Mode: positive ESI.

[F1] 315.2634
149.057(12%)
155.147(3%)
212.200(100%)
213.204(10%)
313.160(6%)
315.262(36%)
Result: Tentatively carboxymethyl-[3-(decanoylamino)propyl]-dimethylazanium, CCCCCCCCCC(=O)NCCC[N+](C)(C)CC(=O)O (C17H34N2O3, [M+H]+). This scan alone may not settle the call. Estimated probability 0.68. Observed at 4.0 min.
Peaks: 315.262: C17H35N2O3+ precursor; 212.200: C13H26NO+
Structure candidates for C17H35N2O3 [M+H]+, most likely first: 0.68 carboxymethyl-[3-(decanoylamino)propyl]-dimethylazanium, CCCCCCCCCC(=O)NCCC[N+](C)(C)CC(=O)O; 0.32 something else

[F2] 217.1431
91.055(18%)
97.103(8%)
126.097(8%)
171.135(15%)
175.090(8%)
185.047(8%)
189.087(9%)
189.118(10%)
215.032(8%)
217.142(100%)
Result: Best ion formula, uncertain: C11H21O4+. Observed at 4.3 min.

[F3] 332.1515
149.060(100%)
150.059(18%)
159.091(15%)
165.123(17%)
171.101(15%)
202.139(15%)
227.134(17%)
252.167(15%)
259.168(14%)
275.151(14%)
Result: Best ion formula, uncertain: C18H22NO5+. This scan alone may not settle the call. Some main peaks are unassigned, so the spectrum may be mixed. Observed at 4.0 min.

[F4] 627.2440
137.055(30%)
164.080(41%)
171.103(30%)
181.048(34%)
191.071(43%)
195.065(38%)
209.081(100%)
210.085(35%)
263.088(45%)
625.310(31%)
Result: Best ion formula, uncertain: C33H39O12+. This scan alone may not settle the call. Observed at 3.8 min.

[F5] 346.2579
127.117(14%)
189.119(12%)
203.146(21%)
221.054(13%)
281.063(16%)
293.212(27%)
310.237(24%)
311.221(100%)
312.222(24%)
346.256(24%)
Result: Best ion formula, uncertain: C18H36NO5+. Estimated probability 0.85. Observed at 3.8 min.
Peaks: 346.256: C18H36NO5+ precursor; 311.221: C18H31O4+; 310.237: C18H32NO3+; 293.212: C18H29O3+

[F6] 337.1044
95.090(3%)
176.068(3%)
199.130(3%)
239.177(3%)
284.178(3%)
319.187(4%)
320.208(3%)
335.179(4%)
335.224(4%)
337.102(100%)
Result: Ion formula C18H18NaO5+; adduct and structure open. Another ion of the same compound would help confirm this. Observed at 4.3 min.

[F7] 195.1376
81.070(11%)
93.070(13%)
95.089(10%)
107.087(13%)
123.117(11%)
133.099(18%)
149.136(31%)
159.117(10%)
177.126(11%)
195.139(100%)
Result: Ion formula C12H19O2+; adduct and structure open. This scan alone may not settle the call. Observed at 4.2 min.

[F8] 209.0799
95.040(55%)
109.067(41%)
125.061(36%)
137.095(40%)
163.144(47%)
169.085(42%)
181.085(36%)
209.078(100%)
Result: Best ion formula, uncertain: C11H13O4+. Observed at 3.8 min.

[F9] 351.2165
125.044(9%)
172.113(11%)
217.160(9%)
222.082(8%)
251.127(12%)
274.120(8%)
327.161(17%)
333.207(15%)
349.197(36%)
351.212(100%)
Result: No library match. Formula: undetermined. Mass differences fit H2O to 333.207. Small ions: 172.113 C12H14N+. Observed at 3.9 min.

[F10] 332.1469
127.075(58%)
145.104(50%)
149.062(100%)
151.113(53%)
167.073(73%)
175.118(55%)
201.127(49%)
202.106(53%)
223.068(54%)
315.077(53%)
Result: Best ion formula, uncertain: C18H22NO5+. This scan alone may not settle the call. Some main peaks are unassigned, so the spectrum may be mixed. Observed at 3.9 min.

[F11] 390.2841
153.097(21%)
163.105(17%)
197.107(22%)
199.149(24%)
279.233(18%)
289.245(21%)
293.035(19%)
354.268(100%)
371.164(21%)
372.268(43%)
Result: Best ion formula, uncertain: C20H40NO6+. This scan alone may not settle the call. Observed at 3.9 min.

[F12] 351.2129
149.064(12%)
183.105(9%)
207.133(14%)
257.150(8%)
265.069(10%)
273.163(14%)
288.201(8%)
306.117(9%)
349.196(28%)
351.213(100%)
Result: Best ion formula, uncertain: C20H31O5+. This scan alone may not settle the call. Observed at 4.0 min.

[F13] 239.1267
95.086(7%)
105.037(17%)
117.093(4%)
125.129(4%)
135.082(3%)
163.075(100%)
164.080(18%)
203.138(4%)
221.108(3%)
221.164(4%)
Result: C13H19O4+; most likely C13H18O4 as [M+H]+. No structure assigned. This scan alone may not settle the call. Estimated probability 0.93. Observed at 4.0 min.
Peaks: 163.075: C10H11O2+; 95.086: C7H11+
Structure candidates for C13H18O4 [M+H]+, most likely first: 0.17 1-(2-hydroxypropoxy)propan-2-yl benzoate, CC(O)COCC(C)OC(=O)c1ccccc1; 0.08 1-(1-hydroxypropan-2-yloxy)propan-2-yl benzoate, CC(CO)OCC(C)OC(=O)c1ccccc1; 0.08 2-(2-hydroxypropoxy)propyl benzoate, CC(O)COC(C)COC(=O)c1ccccc1; 0.05 3-(3-hydroxypropoxy)propyl benzoate, O=C(OCCCOCCCO)c1ccccc1; 0.04 2-(1-hydroxypropan-2-yloxy)propyl benzoate, CC(CO)OC(C)COC(=O)c1ccccc1; 0.58 something else

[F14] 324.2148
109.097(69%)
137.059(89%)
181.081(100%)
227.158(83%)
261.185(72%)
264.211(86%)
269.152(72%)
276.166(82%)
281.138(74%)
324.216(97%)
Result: Ion formula C18H30NO4+; adduct and structure open. This scan alone may not settle the call. Some main peaks are unassigned, so the spectrum may be mixed. Observed at 3.8 min.

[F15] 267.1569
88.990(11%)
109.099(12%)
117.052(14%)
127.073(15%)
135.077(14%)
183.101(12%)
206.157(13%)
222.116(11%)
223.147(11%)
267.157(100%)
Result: Best ion formula, uncertain: C13H24NaO4+. This scan alone may not settle the call. Observed at 4.2 min.

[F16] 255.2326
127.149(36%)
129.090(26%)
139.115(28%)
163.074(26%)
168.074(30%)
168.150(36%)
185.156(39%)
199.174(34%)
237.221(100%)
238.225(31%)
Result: [M+H]+ of FA 16:1, C16H30O2. Some main peaks are unassigned, so the spectrum may be mixed. Observed at 4.4 min.

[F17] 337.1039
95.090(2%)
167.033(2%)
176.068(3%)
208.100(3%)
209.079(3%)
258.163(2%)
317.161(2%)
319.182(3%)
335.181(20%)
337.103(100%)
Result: Best ion formula, uncertain: C18H18NaO5+. Another ion of the same compound would help confirm this. Observed at 3.8 min.

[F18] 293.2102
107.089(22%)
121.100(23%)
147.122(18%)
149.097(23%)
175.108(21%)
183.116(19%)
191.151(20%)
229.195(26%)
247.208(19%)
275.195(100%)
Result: C18H29O3+; most likely C18H28O3 as [M+H]+. No structure assigned. Some main peaks are unassigned, so the spectrum may be mixed. Observed at 4.0 min.

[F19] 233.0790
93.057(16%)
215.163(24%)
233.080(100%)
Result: Best ion formula, uncertain: C11H14NaO4+. This scan alone may not settle the call. Observed at 4.4 min.

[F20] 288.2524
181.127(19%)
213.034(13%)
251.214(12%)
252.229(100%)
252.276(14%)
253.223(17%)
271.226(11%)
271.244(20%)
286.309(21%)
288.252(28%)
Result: Best ion formula, uncertain: C16H34NO3+. Observed at 4.3 min.

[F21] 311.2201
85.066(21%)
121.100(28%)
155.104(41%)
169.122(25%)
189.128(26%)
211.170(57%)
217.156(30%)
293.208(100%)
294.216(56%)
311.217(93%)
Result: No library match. Formula: undetermined. Mass differences fit H2O to 293.208. Observed at 3.8 min.

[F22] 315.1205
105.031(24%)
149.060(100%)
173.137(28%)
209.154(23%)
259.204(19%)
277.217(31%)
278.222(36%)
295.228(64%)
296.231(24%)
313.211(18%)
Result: Best ion formula, uncertain: C18H19O5+. This scan alone may not settle the call. Some main peaks are unassigned, so the spectrum may be mixed. Observed at 4.1 min.

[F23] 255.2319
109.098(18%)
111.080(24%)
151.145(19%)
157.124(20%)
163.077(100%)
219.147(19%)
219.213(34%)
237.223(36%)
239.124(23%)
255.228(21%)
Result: C16H31O2+; most likely C16H30O2 as [M+H]+. No structure assigned. Some main peaks are unassigned, so the spectrum may be mixed. Observed at 4.0 min.

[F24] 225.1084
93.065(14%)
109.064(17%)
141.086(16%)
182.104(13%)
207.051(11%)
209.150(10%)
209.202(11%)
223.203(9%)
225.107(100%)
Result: Best ion formula, uncertain: C10H18NaO4+. This scan alone may not settle the call. Observed at 4.4 min.

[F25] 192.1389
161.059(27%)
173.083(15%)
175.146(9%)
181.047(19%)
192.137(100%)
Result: Ion formula C12H18NO+; adduct and structure open. This scan alone may not settle the call. Observed at 4.2 min.

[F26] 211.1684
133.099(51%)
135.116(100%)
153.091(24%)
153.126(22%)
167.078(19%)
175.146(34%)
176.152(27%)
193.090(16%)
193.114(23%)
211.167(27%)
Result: Best ion formula, uncertain: C13H23O2+. Observed at 4.0 min.

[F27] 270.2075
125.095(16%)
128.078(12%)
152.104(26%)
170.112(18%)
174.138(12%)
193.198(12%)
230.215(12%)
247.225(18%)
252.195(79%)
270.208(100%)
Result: Ion formula C15H28NO3+; adduct and structure open. This scan alone may not settle the call. Observed at 4.1 min.

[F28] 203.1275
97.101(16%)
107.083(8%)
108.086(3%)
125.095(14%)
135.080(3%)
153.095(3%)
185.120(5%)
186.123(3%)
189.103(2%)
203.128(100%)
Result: C10H19O4+; most likely C10H18O4 as [M+H]+. No structure assigned. This scan alone may not settle the call. Estimated probability 0.91. Observed at 3.9 min.
Peaks: 203.128: C10H19O4+ precursor; 135.080: C9H11O+; 125.095: C8H13O+; 97.101: C7H13+
Structure candidates for C10H18O4 [M+H]+, most likely first: 0.44 COC(=O)CCCCCCCC(=O)O; 0.17 Sebacic acid, O=C(O)CCCCCCCCC(=O)O; 0.39 something else

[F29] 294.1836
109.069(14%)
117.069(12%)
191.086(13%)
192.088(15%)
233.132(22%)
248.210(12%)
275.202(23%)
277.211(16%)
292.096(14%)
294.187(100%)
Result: Best ion formula, uncertain: C20H24NO+. Observed at 4.2 min.

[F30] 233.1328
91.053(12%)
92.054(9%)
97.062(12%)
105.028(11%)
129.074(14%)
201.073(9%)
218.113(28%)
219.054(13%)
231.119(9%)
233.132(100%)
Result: Ion formula C18H17+; adduct and structure open. This scan alone may not settle the call. Observed at 4.1 min.

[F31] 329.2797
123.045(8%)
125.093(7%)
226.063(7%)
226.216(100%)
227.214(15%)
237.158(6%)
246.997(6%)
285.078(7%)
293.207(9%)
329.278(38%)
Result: C18H37N2O3+; most likely C18H36N2O3 as [M+H]+. No structure assigned. This scan alone may not settle the call. Estimated probability 0.75. Observed at 4.3 min.
Peaks: 329.278: C18H37N2O3+ precursor; 226.216: C14H28NO+; 123.045: C7H7O2+

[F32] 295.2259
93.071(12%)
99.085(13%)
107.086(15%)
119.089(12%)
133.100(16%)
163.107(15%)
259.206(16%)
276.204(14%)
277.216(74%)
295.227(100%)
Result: Ion formula C18H31O3+; adduct and structure open. Observed at 4.2 min.

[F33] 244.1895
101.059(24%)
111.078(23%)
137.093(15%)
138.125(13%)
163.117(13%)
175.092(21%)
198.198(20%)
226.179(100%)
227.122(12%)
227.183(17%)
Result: C13H26NO3+; most likely C13H25NO3 as [M+H]+. No structure assigned. Observed at 4.1 min.

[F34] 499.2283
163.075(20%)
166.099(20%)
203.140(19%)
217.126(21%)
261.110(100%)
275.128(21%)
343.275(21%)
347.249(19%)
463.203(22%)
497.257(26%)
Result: Best ion formula, uncertain: C26H36NaO8+. This scan alone may not settle the call. Estimated probability 0.79. Observed at 4.1 min.
Peaks: 275.128: C16H19O4+; 203.140: C12H20NaO+; 163.075: C10H11O2+

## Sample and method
Species: Homo sapiens
Instrument: maXis
Preparation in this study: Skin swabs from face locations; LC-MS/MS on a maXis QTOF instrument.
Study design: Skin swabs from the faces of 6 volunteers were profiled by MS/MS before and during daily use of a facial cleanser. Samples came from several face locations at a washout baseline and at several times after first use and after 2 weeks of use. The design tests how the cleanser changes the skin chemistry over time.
Treatment: Colgate facial cleanser
Material: facial skin swab
Time: day 1, 8 hours after first use
Dataset: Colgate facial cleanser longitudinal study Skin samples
